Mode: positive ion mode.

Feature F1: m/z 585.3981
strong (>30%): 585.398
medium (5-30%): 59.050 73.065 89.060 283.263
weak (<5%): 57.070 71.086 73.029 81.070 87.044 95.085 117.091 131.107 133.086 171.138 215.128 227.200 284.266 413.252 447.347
Tentatively CCCCCCCCCC(=O)OCCOCCOCCOCCOCCOCCOC(=O)CCCCCCC (C30H58O9, [M+Na]+). Another ion of the same compound would help confirm this. Retention 8.2 min.
Peak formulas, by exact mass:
- 585.398: C30H58NaO9+ precursor
- 447.347: C28H47O4+
- 413.252: C20H38NaO7+
- 283.263: C18H35O2+
- 227.200: C14H27O2+
- 215.128: C11H19O4+
- 171.138: C10H19O2+
- 131.107: C7H15O2+
- 117.091: C6H13O2+
- 95.085: C7H11+
- 89.060: C4H9O2+
- 87.044: C4H7O2+
- 81.070: C6H9+
- 73.065: C4H9O+
- 73.029: C3H5O2+
- 71.086: C5H11+
- 59.050: C3H7O+
- 57.070: C4H9+

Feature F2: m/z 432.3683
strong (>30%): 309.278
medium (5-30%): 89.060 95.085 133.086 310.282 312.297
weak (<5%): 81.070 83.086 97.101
Ion formula C24H50NO5+; adduct and structure open. Some main peaks are unassigned, so the spectrum may be mixed. Retention 8.2 min.

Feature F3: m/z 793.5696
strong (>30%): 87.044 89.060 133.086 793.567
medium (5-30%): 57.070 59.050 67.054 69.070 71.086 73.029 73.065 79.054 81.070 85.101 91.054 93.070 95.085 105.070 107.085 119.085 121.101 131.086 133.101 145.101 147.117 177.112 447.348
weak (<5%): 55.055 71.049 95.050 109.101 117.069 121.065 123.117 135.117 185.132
Fragments with one fitting formula: 147.117 C11H15+, 145.101 C11H13+, 135.117 C10H15+, 131.086 C10H11+, 121.101 C9H13+, 119.085 C9H11+, 117.069 C9H9+, 109.101 C8H13+, 107.085 C8H11+, 105.070 C8H9+, 95.085 C7H11+, 93.070 C7H9+, 91.054 C7H7+, 89.060 C4H9O2+, 87.044 C4H7O2+, 85.101 C6H13+, 81.070 C6H9+, 79.054 C6H7+, 73.065 C4H9O+, 73.029 C3H5O2+, 71.086 C5H11+, 71.049 C4H7O+, 69.070 C5H9+, 67.054 C5H7+, 59.050 C3H7O+, 57.070 C4H9+, 55.055 C4H7+. Possible markers: 91.054 (benzyl or tropylium), 89.060 (polyethylene glycol unit). Retention 8.2 min.

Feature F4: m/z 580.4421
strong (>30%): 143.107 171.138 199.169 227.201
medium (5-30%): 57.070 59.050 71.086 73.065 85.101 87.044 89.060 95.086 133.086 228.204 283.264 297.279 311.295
Likely CCCCCCCCCCCC(=O)OCCOCCOCCOCCOCCOCCOC(=O)CCCCC or a close isomer (C30H58O9, [M+NH4]+). Retention 8.2 min.
Peak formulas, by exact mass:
- 311.295: C20H39O2+
- 297.279: C19H37O2+
- 283.264: C18H35O2+
- 227.201: C14H27O2+
- 199.169: C12H23O2+
- 171.138: C10H19O2+
- 143.107: C8H15O2+
- 95.086: C7H11+
- 89.060: C4H9O2+
- 87.044: C4H7O2+
- 85.101: C6H13+
- 73.065: C4H9O+
- 71.086: C5H11+
- 59.050: C3H7O+
- 57.070: C4H9+
Candidates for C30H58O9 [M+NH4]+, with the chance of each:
- CCCCCCCCCCCC(=O)OCCOCCOCCOCCOCCOCCOC(=O)CCCCC 0.73
- other 0.27

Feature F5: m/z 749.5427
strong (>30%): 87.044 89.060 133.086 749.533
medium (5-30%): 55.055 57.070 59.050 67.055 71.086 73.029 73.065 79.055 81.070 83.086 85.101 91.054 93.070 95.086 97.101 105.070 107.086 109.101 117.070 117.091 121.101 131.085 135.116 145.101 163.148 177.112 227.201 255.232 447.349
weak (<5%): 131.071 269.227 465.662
Fragments with one fitting formula: 163.148 C12H19+, 145.101 C11H13+, 135.116 C10H15+, 131.085 C10H11+, 121.101 C9H13+, 117.070 C9H9+, 109.101 C8H13+, 107.086 C8H11+, 105.070 C8H9+, 97.101 C7H13+, 95.086 C7H11+, 93.070 C7H9+, 91.054 C7H7+, 89.060 C4H9O2+, 87.044 C4H7O2+, 85.101 C6H13+, 83.086 C6H11+, 81.070 C6H9+, 79.055 C6H7+, 73.065 C4H9O+, 73.029 C3H5O2+, 71.086 C5H11+, 67.055 C5H7+, 59.050 C3H7O+, 57.070 C4H9+, 55.055 C4H7+. Possible markers: 89.060 (polyethylene glycol unit). Tentative formulas, best first: C39H78N2O9P+ (score 0.18, explains 100%). Retention 8.3 min.

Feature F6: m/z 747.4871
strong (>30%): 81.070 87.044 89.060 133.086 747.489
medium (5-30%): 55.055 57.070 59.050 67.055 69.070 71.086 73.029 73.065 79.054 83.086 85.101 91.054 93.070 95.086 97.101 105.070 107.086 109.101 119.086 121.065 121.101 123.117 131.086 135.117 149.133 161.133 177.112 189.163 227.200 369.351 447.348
Fragments with one fitting formula: 161.133 C12H17+, 149.133 C11H17+, 135.117 C10H15+, 131.086 C10H11+, 123.117 C9H15+, 121.101 C9H13+, 121.065 C8H9O+, 119.086 C9H11+, 109.101 C8H13+, 107.086 C8H11+, 105.070 C8H9+, 97.101 C7H13+, 95.086 C7H11+, 93.070 C7H9+, 91.054 C7H7+, 89.060 C4H9O2+, 87.044 C4H7O2+, 85.101 C6H13+, 83.086 C6H11+, 81.070 C6H9+, 79.054 C6H7+, 73.065 C4H9O+, 73.029 C3H5O2+, 71.086 C5H11+, 69.070 C5H9+, 67.055 C5H7+, 59.050 C3H7O+, 57.070 C4H9+, 55.055 C4H7+. Possible markers: 89.060 (polyethylene glycol unit). Tentative formulas, best first: C39H71O13+ (score 0.49, explains 100%). Retention 8.3 min.

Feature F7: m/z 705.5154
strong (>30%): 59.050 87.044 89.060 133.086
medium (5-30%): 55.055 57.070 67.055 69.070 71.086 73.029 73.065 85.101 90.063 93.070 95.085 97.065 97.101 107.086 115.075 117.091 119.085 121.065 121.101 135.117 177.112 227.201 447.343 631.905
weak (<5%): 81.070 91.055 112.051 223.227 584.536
Tentative composition C36H74NaO11+. Another ion of the same compound would help confirm this. Retention 8.3 min.
Peak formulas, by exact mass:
- 227.201: C14H27O2+
- 177.112: C8H17O4+
- 135.117: C10H15+
- 121.101: C9H13+
- 121.065: C8H9O+
- 119.085: C9H11+
- 117.091: C6H13O2+
- 115.075: C6H11O2+
- 107.086: C8H11+
- 97.101: C7H13+
- 97.065: C6H9O+
- 95.085: C7H11+
- 93.070: C7H9+
- 91.055: C7H7+
- 89.060: C4H9O2+
- 87.044: C4H7O2+
- 85.101: C6H13+
- 81.070: C6H9+
- 73.065: C4H9O+
- 73.029: C3H5O2+
- 71.086: C5H11+
- 69.070: C5H9+
- 67.055: C5H7+
- 59.050: C3H7O+
- 57.070: C4H9+
- 55.055: C4H7+

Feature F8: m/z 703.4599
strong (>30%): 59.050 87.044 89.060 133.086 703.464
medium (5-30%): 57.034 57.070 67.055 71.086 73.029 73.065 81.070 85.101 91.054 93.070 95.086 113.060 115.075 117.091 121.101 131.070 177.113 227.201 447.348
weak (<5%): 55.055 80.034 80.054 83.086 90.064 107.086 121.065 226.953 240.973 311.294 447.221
C35H68NaO12+; most likely C35H68O12 as [M+Na]+. No structure assigned. Another ion of the same compound would help confirm this. Retention 8.3 min.
Peak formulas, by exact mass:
- 703.464: C35H68NaO12+ precursor
- 447.221: C19H36NaO10+
- 311.294: C20H39O2+
- 227.201: C14H27O2+
- 177.113: C8H17O4+
- 131.070: C6H11O3+
- 121.101: C9H13+
- 121.065: C8H9O+
- 117.091: C6H13O2+
- 115.075: C6H11O2+
- 113.060: C6H9O2+
- 107.086: C8H11+
- 95.086: C7H11+
- 93.070: C7H9+
- 91.054: C7H7+
- 89.060: C4H9O2+
- 87.044: C4H7O2+
- 85.101: C6H13+
- 83.086: C6H11+
- 81.070: C6H9+
- 73.065: C4H9O+
- 73.029: C3H5O2+
- 71.086: C5H11+
- 67.055: C5H7+
- 59.050: C3H7O+
- 57.070: C4H9+
- 57.034: C3H5O+
- 55.055: C4H7+

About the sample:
Species: Homo sapiens
Mass spectrometer: Q Exactive
Study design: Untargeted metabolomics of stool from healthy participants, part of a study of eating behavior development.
Clinical group: healthy
Method: C18 RP-UHPLC, Q Exactive, positive mode
Extract: ethanol-water (9:1)
Material: stool
Title: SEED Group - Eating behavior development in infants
Tags: Metabolomics
